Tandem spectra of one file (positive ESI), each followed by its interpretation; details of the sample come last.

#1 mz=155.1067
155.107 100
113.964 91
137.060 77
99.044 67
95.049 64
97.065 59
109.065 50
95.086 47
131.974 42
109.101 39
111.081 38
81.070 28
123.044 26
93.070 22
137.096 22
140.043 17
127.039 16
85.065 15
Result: Ion C9H15O2+, likely [M+H]+ of C9H14O2; structure open. (p = 0.85). Eluted at 1.9 min.
Peak formulas, by exact mass: 81.070 C6H9+ (C3H6O2 lost) | 85.065 C5H9O+ (C4H6O lost) | 93.070 C7H9+ (C2H6O2 lost) | 95.049 C6H7O+ (C3H8O lost) | 95.086 C7H11+ (C2H4O2 lost) | 97.065 C6H9O+ (C3H6O lost) | 99.044 C5H7O2+ (C4H8 lost) | 109.065 C7H9O+ (C2H6O lost) | 109.101 C8H13+ (CH2O2 lost) | 111.081 C7H11O+ (C2H4O lost) | 137.096 C9H13O+ (H2O lost) | 155.107 precursor

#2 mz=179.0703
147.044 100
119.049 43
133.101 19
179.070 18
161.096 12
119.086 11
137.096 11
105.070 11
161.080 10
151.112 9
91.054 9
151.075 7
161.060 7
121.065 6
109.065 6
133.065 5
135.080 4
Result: [M+H]+ of C10H10O3; a weak lead is Methyl 4-hydroxycinnamate, COC(=O)C=Cc1ccc(O)cc1 or something close to it. (p = 0.54). Eluted at 1.9 min.
Peak formulas, by exact mass: 91.054 C7H7+ (C3H4O3 lost) | 105.070 C8H9+ (C2H2O3 lost) | 109.065 C7H9O+ (C3H2O2 lost) | 119.049 C8H7O+ (C2H4O2 lost) | 121.065 C8H9O+ (C2H2O2 lost) | 133.065 C9H9O+ (CH2O2 lost) | 135.080 C9H11O+ (CO2 lost) | 147.044 C9H7O2+ (CH4O lost) | 151.075 C9H11O2+ (CO lost) | 161.060 C10H9O2+ (H2O lost) | 179.070 precursor
Possible structures for C10H10O3 [M+H]+ (probability): Methyl 4-hydroxycinnamate, COC(=O)C=Cc1ccc(O)cc1 34% | Coniferyl aldehyde, COc1cc(C=CC=O)ccc1O 7% | other 59%

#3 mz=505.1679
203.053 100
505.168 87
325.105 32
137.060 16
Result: [M+Na]+ of C23H30O11; a weak lead is Hovetrichoside A, COc1cc(C(CO)C(OC2OC(CO)C(O)C(O)C2O)c2ccc(O)c(OC)c2)ccc1O or something close to it. Likely class: Stilbenes. (p = 0.61). Eluted at 1.9 min.
Peak formulas, by exact mass: 137.060 C8H9O2+ | 203.053 C6H12NaO6+ | 325.105 C17H18NaO5+ (C6H12O6 lost) | 505.168 precursor
Possible structures for C23H30O11 [M+Na]+ (probability): Hovetrichoside A, COc1cc(C(CO)C(OC2OC(CO)C(O)C(O)C2O)c2ccc(O)c(OC)c2)ccc1O 61% | other 39%

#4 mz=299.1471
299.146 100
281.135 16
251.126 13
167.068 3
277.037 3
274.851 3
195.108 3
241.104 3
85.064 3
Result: Tentative composition C13H24NaO6+. (p = 0.56). Eluted at 1.5 min.
Peak formulas, by exact mass: 85.064 C5H9O+ | 167.068 C7H12NaO3+ (C6H12O3 lost) | 241.104 C10H18NaO5+ (C3H6O lost) | 251.126 C12H20NaO4+ (CH4O2 lost) | 281.135 C13H22NaO5+ (H2O lost) | 299.146 precursor

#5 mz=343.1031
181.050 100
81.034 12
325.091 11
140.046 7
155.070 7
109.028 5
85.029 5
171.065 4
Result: [M+H-H2O]+ of C15H20O10; a weak lead is COc1cc(C(=O)OCC2OC(O)C(O)C(O)C2O)cc(OC)c1O or something close to it. Likely class: Tannins. (p = 0.59). Eluted at 1.6 min.
Peak formulas, by exact mass: 81.034 C5H5O+ | 85.029 C4H5O2+ | 109.028 C6H5O2+ | 155.070 C8H11O3+ (C7H8O6 lost) | 171.065 C8H11O4+ (C7H8O5 lost) | 181.050 C9H9O4+ (C6H10O5 lost) | 325.091 C15H17O8+ (H2O lost)
Possible structures for C15H20O10 [M+H-H2O]+ (probability): COc1cc(C(=O)OCC2OC(O)C(O)C(O)C2O)cc(OC)c1O 59% | Benzoic acid + 1O, 2MeO, O-Hex, COc1cc(C(=O)OC2OC(CO)C(O)C(O)C2O)cc(OC)c1O 5% | other 36%

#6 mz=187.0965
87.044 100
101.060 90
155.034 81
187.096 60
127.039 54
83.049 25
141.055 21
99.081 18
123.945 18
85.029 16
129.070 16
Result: Ion C9H15O4+, likely [M+H]+ of C9H14O4; structure open. (p = 0.72). Eluted at 1.4 min.
Peak formulas, by exact mass: 83.049 C5H7O+ (C4H8O3 lost) | 85.029 C4H5O2+ (C5H10O2 lost) | 87.044 C4H7O2+ (C5H8O2 lost) | 99.081 C6H11O+ (C3H4O3 lost) | 101.060 C5H9O2+ (C4H6O2 lost) | 127.039 C6H7O3+ (C3H8O lost) | 141.055 C7H9O3+ (C2H6O lost) | 187.096 precursor
Possible structures for C9H14O4 [M+H]+ (probability): (5-methyl-1,4-dioxan-2-yl) 2-methylprop-2-enoate, C=C(C)C(=O)OC1COC(C)CO1 13% | 2-(2-methyl-1,3-dioxolan-2-yl)pent-4-enoic acid, C=CCC(C(=O)O)C1(C)OCCO1 4% | other 83%

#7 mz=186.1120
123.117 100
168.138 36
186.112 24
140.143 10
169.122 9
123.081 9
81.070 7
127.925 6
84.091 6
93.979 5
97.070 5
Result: Tentative composition C9H16NO3+. This scan alone may not settle the call. Eluted at 1.6 min.

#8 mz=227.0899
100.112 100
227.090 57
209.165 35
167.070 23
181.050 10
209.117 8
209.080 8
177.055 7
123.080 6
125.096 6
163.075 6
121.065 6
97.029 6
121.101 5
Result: Fragments with one fitting formula: 125.096 C8H13O+, 123.080 C8H11O+, 121.065 C8H9O+, 97.029 C5H5O2+. Formula: undetermined. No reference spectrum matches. Eluted at 1.4 min.

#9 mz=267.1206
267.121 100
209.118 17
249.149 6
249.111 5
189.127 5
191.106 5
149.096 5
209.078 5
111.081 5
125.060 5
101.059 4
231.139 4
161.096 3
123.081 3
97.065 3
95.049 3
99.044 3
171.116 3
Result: Ion C12H20NaO5+, likely [M+Na]+ of C12H20O5; structure open. (p = 0.73). Eluted at 1.9 min.
Peak formulas, by exact mass: 95.049 C6H7O+ (C6H13NaO4 lost) | 97.065 C6H9O+ (C6H11NaO4 lost) | 99.044 C5H7O2+ (C7H13NaO3 lost) | 101.059 C5H9O2+ (C7H11NaO3 lost) | 111.081 C7H11O+ (C5H9NaO4 lost) | 123.081 C8H11O+ (C4H9NaO4 lost) | 125.060 C7H9O2+ (C5H11NaO3 lost) | 149.096 C10H13O+ (C2H7NaO4 lost) | 161.096 C11H13O+ (CH7NaO4 lost) | 191.106 C12H15O2+ (H5NaO3 lost) | 209.078 C9H14NaO4+ (C3H6O lost) | 209.118 C12H17O3+ (H3NaO2 lost) | 267.121 precursor

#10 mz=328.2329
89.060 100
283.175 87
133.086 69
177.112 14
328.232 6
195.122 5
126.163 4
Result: [M+NH4]+ of C14H30O7; best candidate, uncertain: CCOCCOCCOCCOCCOCCOCCO. Likely class: Organooxygen compounds. (p = 0.63). Eluted at 1.8 min.
Peak formulas, by exact mass: 89.060 C4H9O2+ | 133.086 C6H13O3+ (C8H21NO4 lost) | 177.112 C8H17O4+ (C6H17NO3 lost) | 195.122 C8H19O5+ (C6H15NO2 lost) | 283.175 C12H27O7+ (C2H7N lost) | 328.232 precursor
Possible structures for C14H30O7 [M+NH4]+ (probability): CCOCCOCCOCCOCCOCCOCCO 63% | other 37%

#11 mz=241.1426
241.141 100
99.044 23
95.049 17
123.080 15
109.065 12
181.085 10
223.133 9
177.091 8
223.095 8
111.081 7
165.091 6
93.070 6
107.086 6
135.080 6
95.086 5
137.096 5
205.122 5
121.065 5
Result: Losses from the precursor: H2O to 223.133, 2 H2O to 205.122, C6H10O4 to 95.086. Formula candidates: C13H21O4+ (score 0.86, explains 95%). Assuming C13H21O4+: main product ions: 223.133 C13H19O3+, 205.122 C13H17O2+, 181.085 C10H13O3+, 177.091 C11H13O2+, 165.091 C10H13O2+, 137.096 C9H13O+, 135.080 C9H11O+, 123.080 C8H11O+, 121.065 C8H9O+, 111.081 C7H11O+, 109.065 C7H9O+, 107.086 C8H11+, 99.044 C5H7O2+, 95.086 C7H11+, 95.049 C6H7O+, 93.070 C7H9+. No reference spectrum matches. Eluted at 2.1 min.

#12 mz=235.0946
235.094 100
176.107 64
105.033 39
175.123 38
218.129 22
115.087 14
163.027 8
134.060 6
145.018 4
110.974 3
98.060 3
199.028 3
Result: Tentative composition C11H16NaO4+. This ion alone may not settle the call. Eluted at 1.8 min.

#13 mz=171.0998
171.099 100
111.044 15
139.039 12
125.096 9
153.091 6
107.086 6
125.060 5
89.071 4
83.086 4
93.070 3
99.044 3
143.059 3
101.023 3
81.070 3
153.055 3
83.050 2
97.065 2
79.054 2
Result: Fragments with one fitting formula: 125.096 C8H13O+, 125.060 C7H9O2+, 111.044 C6H7O2+, 107.086 C8H11+, 101.023 C4H5O3+, 99.044 C5H7O2+, 97.065 C6H9O+, 93.070 C7H9+, 81.070 C6H9+, 79.054 C6H7+. Formula: undetermined. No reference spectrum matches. Eluted at 1.9 min.

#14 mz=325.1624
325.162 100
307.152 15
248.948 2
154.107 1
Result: Tentative composition C15H26NaO6+. (p = 0.90). Eluted at 1.9 min.
Peak formulas, by exact mass: 307.152 C15H24NaO5+ (H2O lost) | 325.162 precursor

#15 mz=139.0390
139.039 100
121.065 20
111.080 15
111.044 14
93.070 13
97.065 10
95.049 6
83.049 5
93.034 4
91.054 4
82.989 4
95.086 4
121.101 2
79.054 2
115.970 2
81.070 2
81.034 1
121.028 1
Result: Composition C7H7O3+; not identified further. Eluted at 1.6 min.

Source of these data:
Source given for the study: Homo sapiens
Instrument: Q Exactive
Preparation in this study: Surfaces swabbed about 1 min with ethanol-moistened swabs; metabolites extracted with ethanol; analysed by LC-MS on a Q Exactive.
Setting: house
Extract: ethanol
Material: surface swab
Data set: Homechem LCMS data
